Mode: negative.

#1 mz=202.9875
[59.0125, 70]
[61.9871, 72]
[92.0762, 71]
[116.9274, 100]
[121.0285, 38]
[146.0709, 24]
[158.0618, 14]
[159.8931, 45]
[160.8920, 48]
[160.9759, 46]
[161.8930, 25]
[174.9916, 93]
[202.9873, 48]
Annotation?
Precursor loses CO to 174.9916, C2H2O to 160.9759. No confident formula. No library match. Eluted at 694 s. CE 24.

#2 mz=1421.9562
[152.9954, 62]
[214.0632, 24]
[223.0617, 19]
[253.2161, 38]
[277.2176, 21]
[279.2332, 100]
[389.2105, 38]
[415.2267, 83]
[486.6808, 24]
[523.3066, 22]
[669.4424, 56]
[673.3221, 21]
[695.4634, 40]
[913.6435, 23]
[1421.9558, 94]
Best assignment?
Tentative composition C79H139O17P2-. Likely class: Glycerophospholipids. This scan alone may not settle the call. (p = 0.79). Eluted at 694 s. CE 24.

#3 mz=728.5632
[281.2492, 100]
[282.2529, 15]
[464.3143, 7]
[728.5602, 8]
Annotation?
Fragment formulas: 464.3143 C23H47NO6P-, 281.2492 C18H33O2-. Tentative composition C41H79NO7P-. Likely class: Glycerophospholipids. (p = 0.66). Eluted at 694 s. CE 24.

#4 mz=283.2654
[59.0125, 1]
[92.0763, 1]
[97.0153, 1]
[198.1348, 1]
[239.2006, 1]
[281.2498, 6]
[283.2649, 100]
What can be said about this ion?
Fragment formulas: 239.2006 C15H27O2-, 59.0125 C2H3O2-. The ion is C18H35O2-. May be an in-source fragment. Eluted at 695 s. CE 24.

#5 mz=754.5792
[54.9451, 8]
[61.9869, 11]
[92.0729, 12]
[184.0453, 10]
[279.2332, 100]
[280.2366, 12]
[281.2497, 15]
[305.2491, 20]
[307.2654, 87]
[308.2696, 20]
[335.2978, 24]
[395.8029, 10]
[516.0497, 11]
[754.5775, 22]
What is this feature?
Main product ions: 335.2978 C22H39O2-, 307.2654 C20H35O2-, 305.2491 C20H33O2-, 279.2332 C18H31O2-. Tentative composition C43H81NO7P-. (p = 0.70). Eluted at 695 s. CE 24.

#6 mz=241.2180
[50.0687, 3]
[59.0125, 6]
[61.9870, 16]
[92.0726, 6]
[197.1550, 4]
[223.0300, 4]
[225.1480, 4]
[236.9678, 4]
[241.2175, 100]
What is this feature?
No confident formula. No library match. Eluted at 696 s. CE 24.

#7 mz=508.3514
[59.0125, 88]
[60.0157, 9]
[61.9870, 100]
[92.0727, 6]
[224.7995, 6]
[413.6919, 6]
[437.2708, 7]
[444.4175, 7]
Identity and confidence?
Tentative formulas, best first: C25H50NO9- (63% of fragment height). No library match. Eluted at 696 s. CE 24.

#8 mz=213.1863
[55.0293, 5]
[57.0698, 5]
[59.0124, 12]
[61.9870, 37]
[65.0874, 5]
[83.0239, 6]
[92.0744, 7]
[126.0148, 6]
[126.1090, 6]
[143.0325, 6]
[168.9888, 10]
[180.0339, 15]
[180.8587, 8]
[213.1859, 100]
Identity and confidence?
No confident formula. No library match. The spectrum may be mixed. Eluted at 696 s. CE 24.

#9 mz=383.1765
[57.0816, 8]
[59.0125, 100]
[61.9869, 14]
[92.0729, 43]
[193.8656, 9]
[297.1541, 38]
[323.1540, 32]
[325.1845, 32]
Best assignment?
Precursor loses C2H4O2 to 323.1540. Tentative formulas, best first: C25H23N2O2- (78% of fragment height). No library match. Eluted at 696 s. CE 24.

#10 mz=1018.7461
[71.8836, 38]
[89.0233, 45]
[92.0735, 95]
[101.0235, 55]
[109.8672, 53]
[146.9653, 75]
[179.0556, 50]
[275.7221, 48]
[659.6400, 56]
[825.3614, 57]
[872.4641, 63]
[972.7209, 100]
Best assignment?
The ion is C55H104NO15-. This scan alone may not settle the call. Much of the strong signal is not assigned to this ion. Eluted at 697 s. CE 24.

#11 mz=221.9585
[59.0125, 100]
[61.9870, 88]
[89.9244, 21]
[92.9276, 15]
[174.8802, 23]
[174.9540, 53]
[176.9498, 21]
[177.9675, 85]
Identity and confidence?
Likely inorganic or metal-containing ion. (p = 0.80). Eluted at 697 s. CE 24.

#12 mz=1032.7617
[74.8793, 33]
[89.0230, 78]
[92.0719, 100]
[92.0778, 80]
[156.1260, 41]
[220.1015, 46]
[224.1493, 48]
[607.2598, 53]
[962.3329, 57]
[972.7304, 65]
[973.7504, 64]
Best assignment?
Peaks explained: 973.7504 C55H105O13-, 972.7304 C54H102NO13-, 92.0719 C3H10NO2-. A weak lead: Hex2Cer 42:1;O2, C54H103NO13, [M+CH3COO]-. Eluted at 698 s. CE 24.

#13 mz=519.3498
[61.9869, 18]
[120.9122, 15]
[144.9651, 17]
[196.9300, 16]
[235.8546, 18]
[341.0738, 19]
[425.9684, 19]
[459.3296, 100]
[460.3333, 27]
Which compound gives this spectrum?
Precursor loses C2H4O2 to 459.3296. Tentative formulas, best first: C34H47O4- (34% of fragment height). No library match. The spectrum may be mixed. Eluted at 698 s. CE 24.

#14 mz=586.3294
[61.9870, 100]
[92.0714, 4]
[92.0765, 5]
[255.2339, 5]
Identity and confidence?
Tentative formulas, best first: C33H49NO6P- (81% of fragment height); C26H54NO9P2- (81% of fragment height). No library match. Eluted at 699 s. CE 24.

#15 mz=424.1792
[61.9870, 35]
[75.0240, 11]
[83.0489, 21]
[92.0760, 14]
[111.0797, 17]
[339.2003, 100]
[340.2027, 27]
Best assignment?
Tentative formulas, best first: C23H27N3O3P- (100% of fragment height). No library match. Eluted at 699 s. CE 24.

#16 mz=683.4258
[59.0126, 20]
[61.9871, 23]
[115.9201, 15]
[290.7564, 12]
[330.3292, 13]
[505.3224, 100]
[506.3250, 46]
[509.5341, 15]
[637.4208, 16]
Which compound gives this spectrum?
Precursor loses CH2O2 to 637.4208. Tentative formulas, best first: C34H59N4O10- (75% of fragment height). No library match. Eluted at 701 s. CE 24.

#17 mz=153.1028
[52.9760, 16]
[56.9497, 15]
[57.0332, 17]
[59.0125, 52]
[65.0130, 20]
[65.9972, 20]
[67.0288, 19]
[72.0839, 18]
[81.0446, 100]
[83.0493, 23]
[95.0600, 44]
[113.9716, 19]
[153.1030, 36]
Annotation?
No confident formula. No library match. Eluted at 701 s. CE 24.

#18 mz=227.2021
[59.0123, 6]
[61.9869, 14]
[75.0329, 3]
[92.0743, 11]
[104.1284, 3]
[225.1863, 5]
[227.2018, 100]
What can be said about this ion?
Tentative composition C14H27O2-. May be an in-source fragment. Eluted at 703 s. CE 24.

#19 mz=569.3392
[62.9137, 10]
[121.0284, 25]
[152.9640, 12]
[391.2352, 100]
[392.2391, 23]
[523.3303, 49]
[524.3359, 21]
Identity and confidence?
Tentative formulas, best first: C36H45N2O4- (83% of fragment height). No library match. Eluted at 703 s. CE 24.

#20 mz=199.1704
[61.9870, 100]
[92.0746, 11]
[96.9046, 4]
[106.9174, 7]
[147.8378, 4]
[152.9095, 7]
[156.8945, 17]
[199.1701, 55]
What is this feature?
Likely inorganic or metal-containing ion. (p = 0.80) The spectrum may be mixed. Eluted at 705 s. CE 24.

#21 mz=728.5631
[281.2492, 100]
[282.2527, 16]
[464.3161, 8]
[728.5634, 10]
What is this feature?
Assigned ions: 464.3161 C23H47NO6P-, 281.2492 C18H33O2-. Tentative composition C41H79NO7P-. Likely class: Glycerophospholipids. (p = 0.66). Eluted at 706 s. CE 24.

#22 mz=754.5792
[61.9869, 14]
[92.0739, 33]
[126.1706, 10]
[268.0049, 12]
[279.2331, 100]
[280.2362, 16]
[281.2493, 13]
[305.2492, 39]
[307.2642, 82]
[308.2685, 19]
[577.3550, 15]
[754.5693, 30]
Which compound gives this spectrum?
Fragments: 307.2642 C20H35O2-, 305.2492 C20H33O2-, 281.2493 C18H33O2-, 279.2331 C18H31O2-. Tentative composition C43H81NO7P-. (p = 0.70). Eluted at 706 s. CE 24.

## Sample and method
Source: Homo sapiens
Mass spectrometer: Thermo Q Exactive Orbitrap
Preparation in this study: Cells extracted with cold methanol (2e6 cells/mL), 30 min at -20C, clarified by centrifugation. Reversed-phase UPLC HSS T3, Q Exactive Orbitrap, top10 DDA, positive and negative modes; LipidSearch.
Material: cultured cells
Strain: K562
Genotype: IFITM3 overexpression
Sample: group: K562 Oe-IFITM3; chromatography: Reversed phase; ACQUITY UPLC HSS T3 (150 x 2.1mm,1.8um)
Dataset: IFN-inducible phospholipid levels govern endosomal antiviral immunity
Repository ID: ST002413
